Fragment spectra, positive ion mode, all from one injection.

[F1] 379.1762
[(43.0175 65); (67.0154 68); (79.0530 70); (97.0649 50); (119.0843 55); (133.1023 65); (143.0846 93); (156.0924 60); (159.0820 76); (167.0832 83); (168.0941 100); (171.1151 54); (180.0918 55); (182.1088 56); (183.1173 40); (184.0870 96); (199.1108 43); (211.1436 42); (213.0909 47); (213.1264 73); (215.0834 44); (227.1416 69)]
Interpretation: Likely formula C20H26O7 ([M+H]+, ion C20H27O7+). Retention 4.1 min.
Annotated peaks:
  43.0175: C2H3O+
  79.0530: C6H7+
  97.0649: C6H9O+
  119.0843: C9H11+
  143.0846: C11H11+
  156.0924: C12H12+•
  171.1151: C13H15+
  180.0918: C14H12+•
  182.1088: C14H14+•
  184.0870: C13H12O+•
  199.1108: C14H15O+ (loss of C6H12O6)
  213.1264: C15H17O+ (loss of C5H10O6)
  215.0834: C17H11+ (loss of C3H16O7)
  227.1416: C16H19O+ (loss of C4H8O6)
Chance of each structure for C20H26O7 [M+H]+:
  Cnicin, C=C(C(=O)OC1CC(C)=CCCC(CO)=CC2OC(=O)C(=C)C21)C(O)CO: 26%
  other: 74%

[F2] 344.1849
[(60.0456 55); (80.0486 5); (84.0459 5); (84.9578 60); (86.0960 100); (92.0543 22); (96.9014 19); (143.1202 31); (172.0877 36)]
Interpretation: By mass alone: 86.0960 C5H12N+, 80.0486 C5H6N+. Commonly read as 86.0960 (leucine or isoleucine immonium), though other structures fit. Retention 4.1 min.

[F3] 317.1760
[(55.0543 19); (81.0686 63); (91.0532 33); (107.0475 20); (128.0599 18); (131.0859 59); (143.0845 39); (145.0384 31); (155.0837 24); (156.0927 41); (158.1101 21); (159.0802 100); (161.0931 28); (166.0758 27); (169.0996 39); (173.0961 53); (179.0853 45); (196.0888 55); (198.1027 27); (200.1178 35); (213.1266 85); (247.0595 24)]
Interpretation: Ion formula probably C19H25O4+. Retention 4.1 min.
Annotated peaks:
  55.0543: C4H7+
  81.0686: C6H9+
  91.0532: C7H7+
  107.0475: C7H7O+
  143.0845: C11H11+ (loss of C8H14O4)
  155.0837: C12H11+ (loss of C7H14O4)
  156.0927: C12H12+•
  159.0802: C11H11O+ (loss of C8H14O3)
  166.0758: C13H10+•
  169.0996: C13H13+ (loss of C6H12O4)
  198.1027: C14H14O+•
  200.1178: C14H16O+•
  213.1266: C15H17O+ (loss of C4H8O3)

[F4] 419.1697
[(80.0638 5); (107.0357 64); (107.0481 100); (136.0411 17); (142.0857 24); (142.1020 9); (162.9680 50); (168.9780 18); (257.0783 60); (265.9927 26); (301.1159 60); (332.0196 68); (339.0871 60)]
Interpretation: The ion is C20H28NaO8+. This scan alone may not settle the call. Retention 4.2 min.

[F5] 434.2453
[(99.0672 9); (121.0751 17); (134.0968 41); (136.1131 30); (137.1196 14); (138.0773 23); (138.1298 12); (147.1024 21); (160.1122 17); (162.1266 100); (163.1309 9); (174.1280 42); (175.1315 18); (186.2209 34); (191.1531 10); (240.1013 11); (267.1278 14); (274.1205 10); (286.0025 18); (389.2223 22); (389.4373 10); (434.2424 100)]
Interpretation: Ion formula probably C26H32N3O3+. This scan alone may not settle the call. Retention 4.2 min.

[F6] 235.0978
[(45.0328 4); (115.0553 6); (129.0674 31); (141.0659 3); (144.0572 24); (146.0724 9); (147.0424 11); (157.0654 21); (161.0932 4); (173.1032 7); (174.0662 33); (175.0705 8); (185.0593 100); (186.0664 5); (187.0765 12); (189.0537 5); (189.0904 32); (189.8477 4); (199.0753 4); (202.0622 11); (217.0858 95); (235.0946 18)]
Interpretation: The ion is C13H15O4+. This scan alone may not settle the call. Retention 4.2 min.
Annotated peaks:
  45.0328: C2H5O+ (loss of C11H10O3)
  147.0424: C9H7O2+ (loss of C4H8O2)
  174.0662: C11H10O2+•
  185.0593: C12H9O2+ (loss of CH6O2)
  189.0537: C11H9O3+ (loss of C2H6O)
  189.0904: C12H13O2+ (loss of CH2O2)
  202.0622: C12H10O3+•
  235.0946: C13H15O4+ precursor

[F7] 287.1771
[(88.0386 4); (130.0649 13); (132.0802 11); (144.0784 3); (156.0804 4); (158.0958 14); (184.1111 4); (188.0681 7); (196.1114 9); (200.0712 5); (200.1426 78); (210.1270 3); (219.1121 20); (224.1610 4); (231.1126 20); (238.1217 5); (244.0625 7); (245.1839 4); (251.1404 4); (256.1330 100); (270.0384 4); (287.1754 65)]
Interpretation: Candidate ion formulas, none certain: C17H23N2O2+, score 0.89. The first would be C17H22N2O2 as [M+H]+. Assuming C17H23N2O2+: fragments: 256.1330 C16H18NO2+, 238.1217 C16H16NO+, 231.1126 C13H15N2O2+, 219.1121 C12H15N2O2+, 200.1426 C14H18N+, 196.1114 C14H14N+, 188.0681 C11H10NO2+, 184.1111 C13H14N+, 158.0958 C11H12N+, 156.0804 C11H10N+, 132.0802 C9H10N+, 130.0649 C9H8N+. Mass differences fit C5H8 to 219.1121. Retention 4.2 min.

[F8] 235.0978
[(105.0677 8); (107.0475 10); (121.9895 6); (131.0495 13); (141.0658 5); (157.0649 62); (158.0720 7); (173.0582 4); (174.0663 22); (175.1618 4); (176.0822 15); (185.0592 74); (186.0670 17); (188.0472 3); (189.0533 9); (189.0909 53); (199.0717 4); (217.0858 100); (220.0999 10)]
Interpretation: The ion is C13H15O4+. This scan alone may not settle the call. Retention 4.2 min.

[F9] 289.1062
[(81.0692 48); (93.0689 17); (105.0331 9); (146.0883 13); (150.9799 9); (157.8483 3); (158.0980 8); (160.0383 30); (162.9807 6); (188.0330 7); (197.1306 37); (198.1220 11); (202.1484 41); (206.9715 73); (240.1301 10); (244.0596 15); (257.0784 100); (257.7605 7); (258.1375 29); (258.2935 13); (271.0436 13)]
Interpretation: By mass alone: 93.0689 C7H9+, 81.0692 C6H9+. Retention 4.2 min.

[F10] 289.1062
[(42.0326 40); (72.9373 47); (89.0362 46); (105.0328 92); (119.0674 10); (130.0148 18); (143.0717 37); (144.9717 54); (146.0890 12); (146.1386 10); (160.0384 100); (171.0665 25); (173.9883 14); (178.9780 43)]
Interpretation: By mass alone: 146.1386 C5H16N5+, 42.0326 C2H4N+. Retention 4.2 min.

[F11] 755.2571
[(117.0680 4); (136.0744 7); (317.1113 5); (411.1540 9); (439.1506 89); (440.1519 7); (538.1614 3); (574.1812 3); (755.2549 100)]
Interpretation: Candidate ion formulas, none certain: C42H40N2NaO10+, score 0.08. Retention 4.2 min.

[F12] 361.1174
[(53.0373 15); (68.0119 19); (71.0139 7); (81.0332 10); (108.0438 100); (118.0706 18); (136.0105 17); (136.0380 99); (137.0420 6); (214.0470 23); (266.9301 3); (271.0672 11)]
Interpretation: By mass alone: 81.0332 C5H5O+, 68.0119 C3H2NO+. Retention 4.2 min.

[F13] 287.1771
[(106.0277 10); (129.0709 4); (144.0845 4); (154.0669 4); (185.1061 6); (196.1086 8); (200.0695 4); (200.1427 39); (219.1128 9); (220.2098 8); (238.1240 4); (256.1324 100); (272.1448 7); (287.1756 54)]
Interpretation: Candidate ion formulas, none certain: C17H23N2O2+, score 0.54. The first would be C17H22N2O2 as [M+H]+. Assuming C17H23N2O2+: fragments: 256.1324 C16H18NO2+, 200.1427 C14H18N+, 185.1061 C12H13N2+, 106.0277 C6H4NO+. Mass differences fit CH5N to 256.1324. Retention 4.3 min.

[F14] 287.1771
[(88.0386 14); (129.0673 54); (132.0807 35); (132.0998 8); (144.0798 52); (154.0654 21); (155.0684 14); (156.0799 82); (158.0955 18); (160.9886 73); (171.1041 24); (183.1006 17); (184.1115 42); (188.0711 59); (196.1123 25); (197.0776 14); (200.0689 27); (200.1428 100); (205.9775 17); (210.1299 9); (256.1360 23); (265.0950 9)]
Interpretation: Likely formula C17H22N2O2 ([M+H]+, ion C17H23N2O2+). Retention 4.3 min.
Annotated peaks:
  88.0386: C3H6NO2+ (loss of C14H17N)
  132.0807: C9H10N+ (loss of C8H13NO2)
  144.0798: C10H10N+ (loss of C7H13NO2)
  156.0799: C11H10N+ (loss of C6H13NO2)
  158.0955: C11H12N+ (loss of C6H11NO2)
  171.1041: C12H13N+•
  184.1115: C13H14N+ (loss of C4H9NO2)
  200.0689: C12H10NO2+ (loss of C5H13N)
  200.1428: C14H18N+ (loss of C3H5NO2)
Chance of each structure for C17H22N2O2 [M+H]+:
  CNC(Cc1c[nH]c2cccc(CC=C(C)C)c12)C(=O)O: 22%
  COC(=O)C1Cc2c([nH]c3ccccc23)C(CC(C)C)N1: 15%
  CCCCC1NC(C(=O)OC)Cc2c1[nH]c1ccccc21: 11%
  other: 52%

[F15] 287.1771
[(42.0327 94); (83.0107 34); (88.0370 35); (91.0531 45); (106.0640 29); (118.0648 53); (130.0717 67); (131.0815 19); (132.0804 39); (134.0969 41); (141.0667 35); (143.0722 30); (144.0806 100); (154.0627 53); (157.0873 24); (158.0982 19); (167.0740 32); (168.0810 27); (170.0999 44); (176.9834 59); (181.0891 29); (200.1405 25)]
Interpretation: Likely formula C17H22N2O2 ([M+H]+, ion C17H23N2O2+). Retention 4.3 min.

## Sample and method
Sample origin: Aspergillus parvulus
Mass spectrometer: 6545 Q-TOF LC/MS
Study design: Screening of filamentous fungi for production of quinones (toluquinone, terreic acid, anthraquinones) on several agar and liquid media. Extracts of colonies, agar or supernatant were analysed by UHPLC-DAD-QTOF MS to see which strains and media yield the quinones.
This injection: setting: agar plate screening; strain: IBT 22039; medium: potato dextrose agar
Data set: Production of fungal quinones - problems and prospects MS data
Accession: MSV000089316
